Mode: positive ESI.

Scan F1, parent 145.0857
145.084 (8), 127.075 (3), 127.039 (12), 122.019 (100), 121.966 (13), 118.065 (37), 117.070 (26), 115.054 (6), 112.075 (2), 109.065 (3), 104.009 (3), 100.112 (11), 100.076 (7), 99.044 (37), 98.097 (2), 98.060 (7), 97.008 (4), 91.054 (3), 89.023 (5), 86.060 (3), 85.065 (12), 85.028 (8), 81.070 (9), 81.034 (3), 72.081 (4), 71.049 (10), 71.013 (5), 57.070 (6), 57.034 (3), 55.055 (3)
C7H13O3+; most likely C7H12O3 as [M+H]+. No structure assigned. Some main peaks are unassigned, so the spectrum may be mixed. RT = 1.2 min

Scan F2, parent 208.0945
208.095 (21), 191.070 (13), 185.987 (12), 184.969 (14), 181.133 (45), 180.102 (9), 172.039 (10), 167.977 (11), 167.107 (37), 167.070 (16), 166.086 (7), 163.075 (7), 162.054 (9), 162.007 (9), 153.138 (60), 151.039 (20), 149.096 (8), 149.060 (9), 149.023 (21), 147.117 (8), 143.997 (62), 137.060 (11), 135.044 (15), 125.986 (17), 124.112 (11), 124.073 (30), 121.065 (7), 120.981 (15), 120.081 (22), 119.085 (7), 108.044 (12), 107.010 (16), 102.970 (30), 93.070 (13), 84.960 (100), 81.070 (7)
Tentative composition C9H15NNaO3+. Another ion of the same compound would help confirm this. Some main peaks are unassigned, so the spectrum may be mixed. RT = 1.4 min

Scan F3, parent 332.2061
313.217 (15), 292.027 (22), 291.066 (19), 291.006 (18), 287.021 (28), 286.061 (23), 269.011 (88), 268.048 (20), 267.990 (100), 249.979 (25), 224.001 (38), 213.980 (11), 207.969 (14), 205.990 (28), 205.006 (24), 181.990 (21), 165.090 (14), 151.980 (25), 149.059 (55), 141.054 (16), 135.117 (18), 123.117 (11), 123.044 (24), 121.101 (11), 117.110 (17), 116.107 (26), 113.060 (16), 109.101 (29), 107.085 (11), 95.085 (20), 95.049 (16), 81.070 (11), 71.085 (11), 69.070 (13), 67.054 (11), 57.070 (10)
Tentative composition C16H30NO6+. A better scan would help confirm this. Some main peaks are unassigned, so the spectrum may be mixed. RT = 1.3 min

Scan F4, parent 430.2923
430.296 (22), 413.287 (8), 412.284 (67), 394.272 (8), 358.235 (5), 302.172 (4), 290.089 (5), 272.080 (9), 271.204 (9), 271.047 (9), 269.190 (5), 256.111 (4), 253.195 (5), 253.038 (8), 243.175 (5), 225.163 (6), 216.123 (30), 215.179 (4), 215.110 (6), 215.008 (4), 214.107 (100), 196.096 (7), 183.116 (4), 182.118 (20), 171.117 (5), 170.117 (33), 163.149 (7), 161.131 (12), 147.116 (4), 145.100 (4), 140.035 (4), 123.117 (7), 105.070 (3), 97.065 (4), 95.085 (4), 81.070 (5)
[M+H]+ of C26H39NO4, probably CCC(C)c1c(O)c(C(=O)C2C3C(C)CC(C)CC3C=CC2C2(C)OC2C)c(O)n1C. Estimated probability 0.70. RT = 1.4 min.
Peak formulas, by exact mass: 81.070 = C6H9+; 123.117 = C9H15+; 140.035 = C6H6NO3+; 147.116 = C11H15+; 161.131 = C12H17+; 163.149 = C12H19+; 170.117 = C9H16NO2+; 171.117 = C13H15+; 182.118 = C10H16NO2+; 183.116 = C14H15+; 196.096 = C10H14NO3+; 214.107 = C10H16NO4+; 216.123 = C10H18NO4+; 225.163 = C17H21+; 243.175 = C17H23O+; 253.195 = C19H25+; 269.190 = C19H25O+; 412.284 = C26H38NO3+; 430.296 = precursor
Candidates for C26H39NO4 [M+H]+, with the chance of each: CCC(C)c1c(O)c(C(=O)C2C3C(C)CC(C)CC3C=CC2C2(C)OC2C)c(O)n1C 0.70; C=C(C(C)O)C1C=CC2CC(C)CC(C)C2C1C(O)=C1C(=O)C(C(C)CC)N(C)C1=O 0.08; CC1=CC2CC(C)CC(C)C2C(C(=O)C2=C(O)C(C(C)C)N(C)C2=O)C1C1(C)OC1C 0.03; other 0.19

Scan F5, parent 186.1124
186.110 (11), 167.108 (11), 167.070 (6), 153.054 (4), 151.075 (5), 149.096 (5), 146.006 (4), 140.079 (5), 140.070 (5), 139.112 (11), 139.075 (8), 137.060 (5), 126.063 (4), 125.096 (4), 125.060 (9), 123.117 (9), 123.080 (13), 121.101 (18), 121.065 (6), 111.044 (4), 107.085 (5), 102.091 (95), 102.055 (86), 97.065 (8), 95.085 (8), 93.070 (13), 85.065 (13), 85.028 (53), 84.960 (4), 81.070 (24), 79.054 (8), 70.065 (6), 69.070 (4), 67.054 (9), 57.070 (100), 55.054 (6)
C9H16NO3+; most likely C9H15NO3 as [M+H]+. No structure assigned. Estimated probability 0.82. RT = 1.2 min.
Peak formulas, by exact mass: 55.054 = C4H7+; 57.070 = C4H9+; 67.054 = C5H7+; 69.070 = C5H9+; 70.065 = C4H8N+; 79.054 = C6H7+; 81.070 = C6H9+; 85.028 = C4H5O2+; 85.065 = C5H9O+; 93.070 = C7H9+; 95.085 = C7H11+; 97.065 = C6H9O+; 102.055 = C4H8NO2+; 102.091 = C5H12NO+; 107.085 = C8H11+; 111.044 = C6H7O2+; 121.065 = C8H9O+; 123.080 = C8H11O+; 125.060 = C7H9O2+; 125.096 = C8H13O+; 137.060 = C8H9O2+; 139.075 = C8H11O2+; 140.070 = C7H10NO2+; 151.075 = C9H11O2+
Candidates for C9H15NO3 [M+H]+, with the chance of each: CC(=O)CC(=O)NC(=O)CC(C)C (in silico) 0.07; 2-methyl-N-(3-oxobutanoyl)butanamide, CCC(C)C(=O)NC(=O)CC(C)=O 0.06; N-(3-oxobutanoyl)pentanamide, CCCCC(=O)NC(=O)CC(C)=O 0.04; other 0.83

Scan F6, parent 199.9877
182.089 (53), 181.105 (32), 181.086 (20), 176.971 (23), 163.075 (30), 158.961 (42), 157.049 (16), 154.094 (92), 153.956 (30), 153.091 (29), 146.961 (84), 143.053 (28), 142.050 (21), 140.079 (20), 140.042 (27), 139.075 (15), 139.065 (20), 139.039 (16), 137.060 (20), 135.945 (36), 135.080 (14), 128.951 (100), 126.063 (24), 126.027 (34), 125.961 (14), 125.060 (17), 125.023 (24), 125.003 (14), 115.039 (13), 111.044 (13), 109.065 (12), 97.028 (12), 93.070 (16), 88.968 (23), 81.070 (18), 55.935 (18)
Likely iron adduct ion: FeC5H8N2O3+. A better scan would help confirm this. Estimated probability 0.92. RT = 1.5 min

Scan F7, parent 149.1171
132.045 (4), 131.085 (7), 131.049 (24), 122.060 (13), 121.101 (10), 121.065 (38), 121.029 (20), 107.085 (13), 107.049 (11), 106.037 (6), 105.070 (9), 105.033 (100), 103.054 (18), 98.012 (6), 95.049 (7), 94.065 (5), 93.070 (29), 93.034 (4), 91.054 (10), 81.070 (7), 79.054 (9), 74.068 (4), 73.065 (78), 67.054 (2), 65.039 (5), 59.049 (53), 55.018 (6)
C7H17O3+; most likely C7H16O3 as [M+H]+. No structure assigned. RT = 1.5 min

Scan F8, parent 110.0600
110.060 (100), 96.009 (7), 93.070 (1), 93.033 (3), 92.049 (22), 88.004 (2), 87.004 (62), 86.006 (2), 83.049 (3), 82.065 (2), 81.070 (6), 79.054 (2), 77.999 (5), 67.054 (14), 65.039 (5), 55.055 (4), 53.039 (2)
C6H8NO+; most likely C6H7NO as [M+H]+. No structure assigned. RT = 1.3 min

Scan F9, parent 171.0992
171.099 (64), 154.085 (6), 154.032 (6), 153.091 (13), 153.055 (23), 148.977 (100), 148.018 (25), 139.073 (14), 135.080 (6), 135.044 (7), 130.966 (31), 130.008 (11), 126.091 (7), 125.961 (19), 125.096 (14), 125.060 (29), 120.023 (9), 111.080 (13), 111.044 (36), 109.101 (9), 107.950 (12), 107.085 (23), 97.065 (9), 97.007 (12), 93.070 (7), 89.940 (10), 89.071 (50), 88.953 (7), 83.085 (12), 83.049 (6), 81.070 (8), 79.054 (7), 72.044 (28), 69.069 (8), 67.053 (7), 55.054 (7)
Neutral losses: CH4O to 139.073. By mass alone: 126.091 C7H12NO+, 125.060 C7H9O2+, 111.044 C6H7O2+, 97.065 C6H9O+, 55.054 C4H7+. RT = 1.2 min

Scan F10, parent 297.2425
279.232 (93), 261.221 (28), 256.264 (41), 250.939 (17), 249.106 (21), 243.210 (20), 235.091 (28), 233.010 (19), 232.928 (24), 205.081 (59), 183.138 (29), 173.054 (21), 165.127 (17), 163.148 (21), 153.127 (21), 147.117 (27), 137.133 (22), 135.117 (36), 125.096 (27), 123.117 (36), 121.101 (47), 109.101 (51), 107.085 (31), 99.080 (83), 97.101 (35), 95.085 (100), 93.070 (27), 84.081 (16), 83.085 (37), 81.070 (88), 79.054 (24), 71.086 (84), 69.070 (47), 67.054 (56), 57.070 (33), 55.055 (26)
Neutral losses: H2O to 279.232, 2 H2O to 261.221, 3 H2O to 243.210. By mass alone: 165.127 C11H17O+, 163.148 C12H19+, 153.127 C10H17O+, 137.133 C10H17+, 135.117 C10H15+, 125.096 C8H13O+, 123.117 C9H15+, 109.101 C8H13+, 107.085 C8H11+, 99.080 C6H11O+, 97.101 C7H13+, 95.085 C7H11+, 93.070 C7H9+, 84.081 C5H10N+, 83.085 C6H11+, 81.070 C6H9+, 79.054 C6H7+, 71.086 C5H11+, 69.070 C5H9+, 67.054 C5H7+, 57.070 C4H9+, 55.055 C4H7+. Often a marker: 84.081 (lysine or pipecolate immonium); isomers are possible. RT = 1.3 min

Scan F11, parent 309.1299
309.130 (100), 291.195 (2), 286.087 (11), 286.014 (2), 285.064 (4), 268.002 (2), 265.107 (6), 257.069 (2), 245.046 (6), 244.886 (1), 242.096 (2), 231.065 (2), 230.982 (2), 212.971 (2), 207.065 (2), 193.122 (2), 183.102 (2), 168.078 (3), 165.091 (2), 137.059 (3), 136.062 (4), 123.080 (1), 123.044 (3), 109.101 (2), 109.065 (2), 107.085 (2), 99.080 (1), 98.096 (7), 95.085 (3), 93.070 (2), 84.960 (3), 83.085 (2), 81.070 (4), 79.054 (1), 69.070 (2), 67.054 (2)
Tentative composition C14H22NaO6+. A better scan would help confirm this. RT = 1.3 min

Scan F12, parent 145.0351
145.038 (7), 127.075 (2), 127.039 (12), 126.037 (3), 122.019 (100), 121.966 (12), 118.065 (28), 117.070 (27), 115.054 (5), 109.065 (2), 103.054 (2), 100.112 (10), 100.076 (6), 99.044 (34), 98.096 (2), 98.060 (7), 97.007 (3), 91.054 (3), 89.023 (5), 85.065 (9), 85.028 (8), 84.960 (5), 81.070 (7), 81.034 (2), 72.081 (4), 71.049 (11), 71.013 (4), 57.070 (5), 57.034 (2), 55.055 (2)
By mass alone: 99.044 C5H7O2+, 89.023 C3H5O3+, 85.028 C4H5O2+, 71.049 C4H7O+. RT = 1.4 min

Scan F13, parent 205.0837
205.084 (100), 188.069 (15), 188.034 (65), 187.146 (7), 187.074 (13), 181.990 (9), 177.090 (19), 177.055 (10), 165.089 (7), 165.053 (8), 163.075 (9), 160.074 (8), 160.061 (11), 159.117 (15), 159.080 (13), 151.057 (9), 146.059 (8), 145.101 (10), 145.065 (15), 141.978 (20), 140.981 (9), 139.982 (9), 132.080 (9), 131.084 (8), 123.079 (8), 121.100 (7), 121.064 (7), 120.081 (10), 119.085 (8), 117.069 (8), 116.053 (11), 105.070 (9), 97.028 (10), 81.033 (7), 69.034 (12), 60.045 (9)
Neutral losses: H2O to 187.074, CO to 177.090, C2H2O3 to 131.084, C3H2O3 to 119.085. By mass alone: 160.061 C7H6N5+, 132.080 C9H10N+, 105.070 C8H9+, 97.028 C5H5O2+, 69.034 C4H5O+, 60.045 C2H6NO+. RT = 1.3 min

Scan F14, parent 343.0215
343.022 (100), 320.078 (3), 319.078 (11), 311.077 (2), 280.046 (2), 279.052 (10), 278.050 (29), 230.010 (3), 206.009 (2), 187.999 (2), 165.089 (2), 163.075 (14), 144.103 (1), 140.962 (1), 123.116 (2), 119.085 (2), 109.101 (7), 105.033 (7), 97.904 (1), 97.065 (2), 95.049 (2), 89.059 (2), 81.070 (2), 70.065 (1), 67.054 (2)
Tentative composition C12H14Cl2N2NaO4+. Another ion of the same compound would help confirm this. RT = 1.4 min

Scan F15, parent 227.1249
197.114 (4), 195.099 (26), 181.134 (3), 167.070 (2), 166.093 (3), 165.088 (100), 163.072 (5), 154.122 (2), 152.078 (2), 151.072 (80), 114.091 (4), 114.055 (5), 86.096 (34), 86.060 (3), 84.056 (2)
Neutral losses: CH4O to 195.099. By mass alone: 86.096 C5H12N+. Often a marker: 86.096 (leucine or isoleucine immonium); isomers are possible. RT = 1.2 min

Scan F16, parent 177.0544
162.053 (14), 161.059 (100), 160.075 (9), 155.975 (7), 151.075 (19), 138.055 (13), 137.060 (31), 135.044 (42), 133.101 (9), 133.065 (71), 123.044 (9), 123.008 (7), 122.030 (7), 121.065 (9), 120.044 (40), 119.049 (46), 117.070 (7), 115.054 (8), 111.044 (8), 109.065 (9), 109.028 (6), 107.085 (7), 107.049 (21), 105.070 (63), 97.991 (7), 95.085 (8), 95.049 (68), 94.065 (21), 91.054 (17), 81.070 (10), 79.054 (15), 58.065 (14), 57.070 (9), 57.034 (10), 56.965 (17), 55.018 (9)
Composition C10H9O3+; not identified further. May be an in-source fragment. Estimated probability 1.00. RT = 1.5 min.
Peak formulas, by exact mass: 55.018 = C3H3O+; 57.034 = C3H5O+; 79.054 = C6H7+; 91.054 = C7H7+; 95.049 = C6H7O+; 105.070 = C8H9+; 107.049 = C7H7O+; 109.028 = C6H5O2+; 111.044 = C6H7O2+; 115.054 = C9H7+; 119.049 = C8H7O+; 121.065 = C8H9O+; 123.044 = C7H7O2+; 133.065 = C9H9O+; 135.044 = C8H7O2+

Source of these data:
Species: Alternaria
Instrument: Q Exactive
Preparation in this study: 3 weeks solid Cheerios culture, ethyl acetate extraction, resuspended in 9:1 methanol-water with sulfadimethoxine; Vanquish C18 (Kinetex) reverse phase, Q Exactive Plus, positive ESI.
Time: 3 weeks
Method: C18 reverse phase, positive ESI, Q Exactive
Extract: ethyl acetate
Material: fungal culture extract
Dataset: Chemical and Genetic Fungal Diversity
